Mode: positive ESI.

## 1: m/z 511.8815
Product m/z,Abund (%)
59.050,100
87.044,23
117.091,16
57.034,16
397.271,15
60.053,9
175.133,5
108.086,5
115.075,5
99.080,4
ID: Low-mass fragments fit 117.091 C6H13O2+, 87.044 C4H7O2+, 59.050 C3H7O+, 57.034 C3H5O+. Formula: undetermined. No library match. RT 439 s.

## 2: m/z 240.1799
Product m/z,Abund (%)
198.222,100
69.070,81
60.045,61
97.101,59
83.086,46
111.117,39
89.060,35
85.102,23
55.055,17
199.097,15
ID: Ion formula probably C10H26NO5+. RT 707 s.
Peak assignments: 55.055 C4H7+ (C6H19NO5 lost); 69.070 C5H9+ (C5H17NO5 lost); 83.086 C6H11+ (C4H15NO5 lost); 85.102 C6H13+ (C4H13NO5 lost); 89.060 C4H9O2+ (C6H17NO3 lost); 97.101 C7H13+ (C3H13NO5 lost); 111.117 C8H15+ (C2H11NO5 lost)

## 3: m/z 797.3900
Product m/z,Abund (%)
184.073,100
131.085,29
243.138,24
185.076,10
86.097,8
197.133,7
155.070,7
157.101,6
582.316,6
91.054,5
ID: Low-mass fragments fit 157.101 C12H13+, 131.085 C10H11+, 91.054 C7H7+, 86.097 C5H12N+. Formula: undetermined. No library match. RT 430 s.

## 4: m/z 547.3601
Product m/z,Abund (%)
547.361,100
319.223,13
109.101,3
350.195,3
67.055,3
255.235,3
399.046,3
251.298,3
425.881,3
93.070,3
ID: Low-mass fragments fit 109.101 C8H13+, 93.070 C7H9+, 67.055 C5H7+. Formula: undetermined. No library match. RT 468 s.

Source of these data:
Organism: Mus musculus
MS platform: Q Exactive
Preparation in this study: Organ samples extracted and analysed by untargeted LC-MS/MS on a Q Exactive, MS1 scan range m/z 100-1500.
Material: trachea
Sex: female
Project: ABX 3D Mouse Plates 22-28
Accession: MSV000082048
